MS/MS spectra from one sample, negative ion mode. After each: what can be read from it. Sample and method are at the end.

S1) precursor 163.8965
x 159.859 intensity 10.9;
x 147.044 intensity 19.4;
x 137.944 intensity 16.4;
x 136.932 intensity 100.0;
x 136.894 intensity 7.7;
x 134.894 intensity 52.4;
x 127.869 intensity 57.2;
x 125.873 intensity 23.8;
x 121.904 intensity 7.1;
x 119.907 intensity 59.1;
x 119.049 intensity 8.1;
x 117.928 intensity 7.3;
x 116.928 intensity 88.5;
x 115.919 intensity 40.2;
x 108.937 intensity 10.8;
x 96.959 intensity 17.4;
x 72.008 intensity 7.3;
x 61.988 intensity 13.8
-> Reads as inorganic or metal-containing ion. tR 11 s. Energy setting: 40.

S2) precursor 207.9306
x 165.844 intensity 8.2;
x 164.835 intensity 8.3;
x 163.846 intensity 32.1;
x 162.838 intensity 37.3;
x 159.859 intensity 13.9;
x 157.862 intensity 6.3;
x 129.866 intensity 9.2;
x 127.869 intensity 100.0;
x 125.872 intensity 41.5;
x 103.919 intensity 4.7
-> Reads as inorganic or metal-containing ion. The spectrum may be mixed. tR 11 s. Energy setting: 40.

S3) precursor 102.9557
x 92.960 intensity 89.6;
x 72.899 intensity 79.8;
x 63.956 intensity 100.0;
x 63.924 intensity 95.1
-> Reads as inorganic or metal-containing ion. tR 11 s. Energy setting: 40.

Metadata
Source: Homo sapiens
Mass spectrometer: Thermo Q Exactive HF-X Orbitrap
Preparation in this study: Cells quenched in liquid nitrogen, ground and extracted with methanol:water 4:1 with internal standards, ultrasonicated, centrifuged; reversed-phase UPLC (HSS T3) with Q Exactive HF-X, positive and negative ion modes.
Material: gastric cancer cells
Strain: SNU-668 Erastin-resistant
Method: negative ion mode
Genotype: ESRP1 knockdown (shRNA)
Sample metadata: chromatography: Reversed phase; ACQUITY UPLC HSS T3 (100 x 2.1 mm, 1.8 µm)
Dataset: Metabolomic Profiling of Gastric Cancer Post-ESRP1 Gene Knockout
